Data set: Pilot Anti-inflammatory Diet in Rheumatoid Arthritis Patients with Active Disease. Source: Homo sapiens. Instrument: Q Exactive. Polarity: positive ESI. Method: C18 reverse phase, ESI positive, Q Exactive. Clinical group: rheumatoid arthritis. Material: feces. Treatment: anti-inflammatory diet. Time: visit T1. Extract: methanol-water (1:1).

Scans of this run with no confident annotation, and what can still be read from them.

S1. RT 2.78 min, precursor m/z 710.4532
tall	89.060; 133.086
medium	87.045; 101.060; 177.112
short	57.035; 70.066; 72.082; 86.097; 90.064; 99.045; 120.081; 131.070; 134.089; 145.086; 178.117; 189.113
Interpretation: C31H68NO16+; most likely C31H64O16 as [M+NH4]+. No structure assigned. Likely class: Organooxygen compounds. (p = 0.83).
Chance of each structure for C31H64O16 [M+NH4]+: COCCOCCOCCOCCOCCOCCOCCOCCOCCOCCOCCOCCOCCOCCOCCO (0.15); OCCOCCOCCOCCOCCOCCOCCCOCCOCCOCCOCCOCCOCCOCCOCCO (in silico) (0.03); CC(COCCOCCOCCOCCOCCOCCOCCO)OCCOCCOCCOCCOCCOCCOCCO (in silico) (0.03); OCCOCCOCCOCCOCCOCCOCCOCCCOCCOCCOCCOCCOCCOCCOCCO (in silico) (0.03); other (0.76)
Fragment ions: m/z 177.112 C8H17O4+; m/z 145.086 C7H13O3+; m/z 133.086 C6H13O3+; m/z 131.070 C6H11O3+; m/z 101.060 C5H9O2+; m/z 89.060 C4H9O2+; m/z 87.045 C4H7O2+

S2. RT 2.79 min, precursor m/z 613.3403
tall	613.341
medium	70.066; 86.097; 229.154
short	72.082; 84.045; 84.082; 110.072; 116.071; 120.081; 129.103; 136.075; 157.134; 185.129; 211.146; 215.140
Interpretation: By mass alone: 157.134 C8H17N2O+, 129.103 C6H13N2O+, 120.081 C8H10N+, 116.071 C5H10NO2+, 86.097 C5H12N+, 84.082 C5H10N+, 84.045 C4H6NO+, 72.082 C4H10N+, 70.066 C4H8N+. Possible markers: 120.081 (phenylalanine immonium), 86.097 (leucine or isoleucine immonium), 84.082 (lysine or pipecolate immonium). Formula: undetermined. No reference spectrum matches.

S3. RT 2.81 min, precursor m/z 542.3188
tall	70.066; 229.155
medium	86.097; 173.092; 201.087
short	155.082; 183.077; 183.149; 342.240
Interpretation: Best ion formula, uncertain: C25H44N5O8+. (p = 0.90).
Fragment ions: m/z 229.155 C11H21N2O3+; m/z 201.087 C8H13N2O4+; m/z 183.077 C8H11N2O3+; m/z 173.092 C7H13N2O3+; m/z 86.097 C5H12N+; m/z 70.066 C4H8N+

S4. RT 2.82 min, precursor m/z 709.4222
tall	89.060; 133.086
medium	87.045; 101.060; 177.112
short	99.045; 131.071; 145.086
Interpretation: Best ion formula, uncertain: C31H65O17+. Another ion of the same compound would help confirm this. (p = 0.86).
Fragment ions: m/z 177.112 C8H17O4+; m/z 145.086 C7H13O3+; m/z 133.086 C6H13O3+; m/z 101.060 C5H9O2+; m/z 89.060 C4H9O2+; m/z 87.045 C4H7O2+

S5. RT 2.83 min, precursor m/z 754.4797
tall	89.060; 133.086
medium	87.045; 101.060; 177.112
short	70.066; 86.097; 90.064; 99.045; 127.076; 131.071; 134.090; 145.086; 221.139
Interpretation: [M+NH4]+ of C33H68O17; a weak lead is OCCCOCCOCCOCCOCCOCCOCCOCCOCCOCCOCCOCCOCCOCCOCCOCCO or something close to it. (p = 0.51).
Chance of each structure for C33H68O17 [M+NH4]+: COCCOCCOCCOCCOCCOCCOCCOCCOCCOCCOCCOCCOCCOCCOCCOCCO (0.30); OCCCOCCOCCOCCOCCOCCOCCOCCOCCOCCOCCOCCOCCOCCOCCOCCO (0.04); other (0.66)
Fragment ions: m/z 177.112 C8H17O4+; m/z 145.086 C7H13O3+; m/z 133.086 C6H13O3+; m/z 101.060 C5H9O2+; m/z 89.060 C4H9O2+; m/z 87.045 C4H7O2+

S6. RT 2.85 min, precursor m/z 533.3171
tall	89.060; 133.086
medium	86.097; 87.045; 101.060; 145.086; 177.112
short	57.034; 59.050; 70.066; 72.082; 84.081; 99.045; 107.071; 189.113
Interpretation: By mass alone: 145.086 C7H13O3+, 133.086 C6H13O3+, 101.060 C5H9O2+, 89.060 C4H9O2+, 87.045 C4H7O2+, 86.097 C5H12N+, 70.066 C4H8N+. Possible markers: 133.086 (polyethylene glycol unit), 89.060 (polyethylene glycol unit). Formula: undetermined. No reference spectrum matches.

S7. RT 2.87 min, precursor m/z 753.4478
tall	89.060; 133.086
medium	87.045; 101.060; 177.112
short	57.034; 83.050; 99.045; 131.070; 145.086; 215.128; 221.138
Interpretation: Best ion formula, uncertain: C33H69O18+. (p = 0.58).
Fragment ions: m/z 177.112 C8H17O4+; m/z 145.086 C7H13O3+; m/z 133.086 C6H13O3+; m/z 101.060 C5H9O2+; m/z 89.060 C4H9O2+; m/z 87.045 C4H7O2+

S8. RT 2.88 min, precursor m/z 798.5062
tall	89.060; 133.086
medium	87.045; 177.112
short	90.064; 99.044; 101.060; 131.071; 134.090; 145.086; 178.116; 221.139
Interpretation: Best ion formula, uncertain: C35H76NO18+. (p = 0.65).
Chance of each structure for C35H72O18 [M+NH4]+: COCCOCCOCCOCCOCCOCCOCCOCCOCCOCCOCCOCCOCCOCCOCCOCCOCCO (0.17); OCCOCCOCCOCCOCCOCCOCCOCCOCCCOCCOCCOCCOCCOCCOCCOCCOCCO (in silico) (0.04); other (0.79)
Fragment ions: m/z 177.112 C8H17O4+; m/z 145.086 C7H13O3+; m/z 133.086 C6H13O3+; m/z 101.060 C5H9O2+; m/z 89.060 C4H9O2+; m/z 87.045 C4H7O2+

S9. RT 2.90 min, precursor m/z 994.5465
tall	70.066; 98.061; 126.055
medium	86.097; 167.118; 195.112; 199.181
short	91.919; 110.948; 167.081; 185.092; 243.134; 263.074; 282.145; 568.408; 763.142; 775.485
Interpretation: By mass alone: 126.055 C6H8NO2+, 98.061 C5H8NO+, 86.097 C5H12N+, 70.066 C4H8N+. Possible markers: 86.097 (leucine or isoleucine immonium), 70.066 (proline immonium). Formula: undetermined. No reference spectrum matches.

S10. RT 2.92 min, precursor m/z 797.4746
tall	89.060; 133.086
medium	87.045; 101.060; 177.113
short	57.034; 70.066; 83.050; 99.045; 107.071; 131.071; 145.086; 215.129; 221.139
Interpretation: Best ion formula, uncertain: C35H73O19+. (p = 0.69).
Fragment ions: m/z 177.113 C8H17O4+; m/z 145.086 C7H13O3+; m/z 133.086 C6H13O3+; m/z 101.060 C5H9O2+; m/z 89.060 C4H9O2+; m/z 87.045 C4H7O2+

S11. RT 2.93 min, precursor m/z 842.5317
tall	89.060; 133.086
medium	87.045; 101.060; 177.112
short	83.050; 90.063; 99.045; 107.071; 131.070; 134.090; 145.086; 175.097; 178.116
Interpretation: Best ion formula, uncertain: C37H80NO19+. (p = 0.54).
Fragment ions: m/z 177.112 C8H17O4+; m/z 133.086 C6H13O3+; m/z 101.060 C5H9O2+; m/z 89.060 C4H9O2+; m/z 87.045 C4H7O2+

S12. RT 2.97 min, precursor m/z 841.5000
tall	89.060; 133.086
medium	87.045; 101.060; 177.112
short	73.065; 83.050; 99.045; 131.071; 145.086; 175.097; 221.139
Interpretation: By mass alone: 133.086 C6H13O3+, 101.060 C5H9O2+, 89.060 C4H9O2+, 87.045 C4H7O2+. Possible markers: 133.086 (polyethylene glycol unit), 89.060 (polyethylene glycol unit). Formula: undetermined. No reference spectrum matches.

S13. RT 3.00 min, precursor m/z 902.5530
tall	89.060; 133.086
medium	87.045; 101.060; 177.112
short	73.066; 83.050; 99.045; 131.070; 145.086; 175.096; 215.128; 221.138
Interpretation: Best ion formula, uncertain: C39H84NO21+. (p = 0.61).
Fragment ions: m/z 177.112 C8H17O4+; m/z 145.086 C7H13O3+; m/z 133.086 C6H13O3+; m/z 131.070 C6H11O3+; m/z 101.060 C5H9O2+; m/z 89.060 C4H9O2+; m/z 87.045 C4H7O2+

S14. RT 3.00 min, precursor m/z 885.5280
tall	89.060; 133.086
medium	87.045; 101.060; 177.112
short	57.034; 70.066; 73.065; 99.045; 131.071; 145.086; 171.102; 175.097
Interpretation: By mass alone: 133.086 C6H13O3+, 101.060 C5H9O2+, 89.060 C4H9O2+, 87.045 C4H7O2+. Possible markers: 133.086 (polyethylene glycol unit), 89.060 (polyethylene glycol unit). Formula: undetermined. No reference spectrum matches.

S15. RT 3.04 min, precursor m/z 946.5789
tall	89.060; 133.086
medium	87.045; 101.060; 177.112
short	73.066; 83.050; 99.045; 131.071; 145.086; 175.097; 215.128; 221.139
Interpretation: C41H88NO22+; most likely C41H84O22 as [M+NH4]+. No structure assigned. (p = 0.74).
Fragment ions: m/z 177.112 C8H17O4+; m/z 145.086 C7H13O3+; m/z 133.086 C6H13O3+; m/z 131.071 C6H11O3+; m/z 101.060 C5H9O2+; m/z 89.060 C4H9O2+; m/z 87.045 C4H7O2+

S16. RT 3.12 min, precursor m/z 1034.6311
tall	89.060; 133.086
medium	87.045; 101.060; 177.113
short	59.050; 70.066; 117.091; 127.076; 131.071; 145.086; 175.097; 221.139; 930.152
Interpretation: Tentatively OCCOCCOCCOCCOCCOCCOCCOCC(COCCOCCOCCOCCOCCOCCOCCO)OCCOCCOCCOCCOCCOCCOCCO (C45H92O24, [M+NH4]+). (p = 0.50).
Chance of each structure for C45H92O24 [M+NH4]+: OCCOCCOCCOCCOCCOCCOCCOCC(COCCOCCOCCOCCOCCOCCOCCO)OCCOCCOCCOCCOCCOCCOCCO (0.50); other (0.50)
Fragment ions: m/z 177.113 C8H17O4+; m/z 133.086 C6H13O3+; m/z 131.071 C6H11O3+; m/z 101.060 C5H9O2+; m/z 89.060 C4H9O2+; m/z 87.045 C4H7O2+

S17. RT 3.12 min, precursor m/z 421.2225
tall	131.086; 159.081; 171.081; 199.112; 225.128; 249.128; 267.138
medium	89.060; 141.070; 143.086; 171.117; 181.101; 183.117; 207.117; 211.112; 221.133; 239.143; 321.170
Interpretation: C23H33O7+; most likely C23H32O7 as [M+H]+. No structure assigned. (p = 0.82).
Fragment ions: m/z 321.170 C18H25O5+ (loss of C5H8O2); m/z 239.143 C17H19O+ (loss of C6H14O6); m/z 225.128 C16H17O+ (loss of C7H16O6); m/z 221.133 C17H17+; m/z 211.112 C15H15O+; m/z 207.117 C16H15+; m/z 199.112 C14H15O+; m/z 183.117 C14H15+; m/z 181.101 C14H13+; m/z 171.117 C13H15+; m/z 171.081 C12H11O+; m/z 159.081 C11H11O+; m/z 143.086 C11H11+; m/z 141.070 C11H9+; m/z 131.086 C10H11+; m/z 89.060 C4H9O2+

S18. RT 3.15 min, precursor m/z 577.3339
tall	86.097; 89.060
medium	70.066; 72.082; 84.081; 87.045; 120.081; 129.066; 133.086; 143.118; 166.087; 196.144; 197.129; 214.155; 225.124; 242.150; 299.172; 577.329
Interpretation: [M+H]+ of C28H44N6O7; a weak lead is CCC(C)C(NC(=O)C(N)CCC(N)=O)C(=O)NCC(=O)NC(CC(C)C)C(=O)NC(Cc1ccccc1)C(=O)O or something close to it. (p = 0.52).
Fragment ions: m/z 299.172 C13H23N4O4+; m/z 242.150 C11H20N3O3+; m/z 225.124 C11H17N2O3+; m/z 214.155 C10H20N3O2+; m/z 197.129 C10H17N2O2+; m/z 196.144 C10H18N3O+; m/z 166.087 C9H12NO2+; m/z 143.118 C7H15N2O+; m/z 129.066 C5H9N2O2+; m/z 120.081 C8H10N+; m/z 87.045 C4H7O2+; m/z 86.097 C5H12N+; m/z 84.081 C5H10N+; m/z 72.082 C4H10N+; m/z 70.066 C4H8N+

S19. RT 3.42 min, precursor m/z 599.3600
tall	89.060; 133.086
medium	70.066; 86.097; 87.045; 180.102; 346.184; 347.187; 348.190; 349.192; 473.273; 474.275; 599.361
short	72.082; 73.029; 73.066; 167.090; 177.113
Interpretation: By mass alone: 133.086 C6H13O3+, 89.060 C4H9O2+, 87.045 C4H7O2+, 86.097 C5H12N+, 73.029 C3H5O2+, 72.082 C4H10N+, 70.066 C4H8N+. Possible markers: 133.086 (polyethylene glycol unit), 89.060 (polyethylene glycol unit). Formula: undetermined. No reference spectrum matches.

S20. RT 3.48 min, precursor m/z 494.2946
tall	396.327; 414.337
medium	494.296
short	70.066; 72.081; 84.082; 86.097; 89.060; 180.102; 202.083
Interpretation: Best ion formula, uncertain: C27H44NO5S+. (p = 0.74).
Fragment ions: m/z 494.296 C27H44NO5S+ precursor; m/z 414.337 C27H44NO2+ (loss of SO3); m/z 396.327 C27H42NO+ (loss of H2O4S); m/z 86.097 C5H12N+; m/z 70.066 C4H8N+

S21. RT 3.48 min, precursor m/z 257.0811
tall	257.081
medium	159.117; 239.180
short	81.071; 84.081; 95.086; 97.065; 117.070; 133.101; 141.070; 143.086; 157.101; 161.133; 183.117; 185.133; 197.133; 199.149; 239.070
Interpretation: Mass differences fit H2O to 239.070. By mass alone: 143.086 C11H11+, 141.070 C11H9+, 117.070 C9H9+, 84.081 C5H10N+, 81.071 C6H9+. Formula: undetermined. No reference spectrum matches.

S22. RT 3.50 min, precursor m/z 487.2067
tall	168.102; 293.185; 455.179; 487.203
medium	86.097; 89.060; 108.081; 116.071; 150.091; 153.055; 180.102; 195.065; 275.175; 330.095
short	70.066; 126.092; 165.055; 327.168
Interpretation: By mass alone: 153.055 C8H9O3+, 126.092 C7H12NO+, 116.071 C5H10NO2+, 108.081 C7H10N+, 89.060 C4H9O2+, 86.097 C5H12N+, 70.066 C4H8N+. Possible markers: 86.097 (leucine or isoleucine immonium). Formula: undetermined. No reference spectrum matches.

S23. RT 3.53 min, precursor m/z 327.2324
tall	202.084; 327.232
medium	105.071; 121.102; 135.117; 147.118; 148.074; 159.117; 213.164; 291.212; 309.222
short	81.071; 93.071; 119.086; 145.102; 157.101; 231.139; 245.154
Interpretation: The ion is C22H31O2+. (p = 0.96).
Fragment ions: m/z 327.232 C22H31O2+ precursor; m/z 309.222 C22H29O+ (loss of H2O); m/z 291.212 C22H27+ (loss of 2 H2O); m/z 245.154 C16H21O2+ (loss of C6H10); m/z 231.139 C15H19O2+ (loss of C7H12); m/z 213.164 C16H21+ (loss of C6H10O2); m/z 159.117 C12H15+ (loss of C10H16O2); m/z 157.101 C12H13+ (loss of C10H18O2); m/z 147.118 C11H15+ (loss of C11H16O2); m/z 145.102 C11H13+ (loss of C11H18O2); m/z 135.117 C10H15+ (loss of C12H16O2); m/z 121.102 C9H13+; m/z 119.086 C9H11+; m/z 105.071 C8H9+; m/z 93.071 C7H9+; m/z 81.071 C6H9+

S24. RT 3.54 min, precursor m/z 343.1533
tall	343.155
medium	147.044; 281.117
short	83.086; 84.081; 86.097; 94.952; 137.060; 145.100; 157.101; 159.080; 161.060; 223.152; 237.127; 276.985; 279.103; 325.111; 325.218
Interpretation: By mass alone: 157.101 C12H13+, 86.097 C5H12N+, 84.081 C5H10N+, 83.086 C6H11+. Possible markers: 86.097 (leucine or isoleucine immonium), 84.081 (lysine or pipecolate immonium). Formula: undetermined. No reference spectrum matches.

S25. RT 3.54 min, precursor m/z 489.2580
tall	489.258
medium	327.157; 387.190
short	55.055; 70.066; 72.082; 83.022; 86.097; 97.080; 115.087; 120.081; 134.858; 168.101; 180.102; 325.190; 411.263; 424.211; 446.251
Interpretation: By mass alone: 120.081 C8H10N+, 115.087 C5H11N2O+, 86.097 C5H12N+, 72.082 C4H10N+, 55.055 C4H7+. Possible markers: 86.097 (leucine or isoleucine immonium). Tentative formulas, best first: C24H38N2NaO7+, score 0.14. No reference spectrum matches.
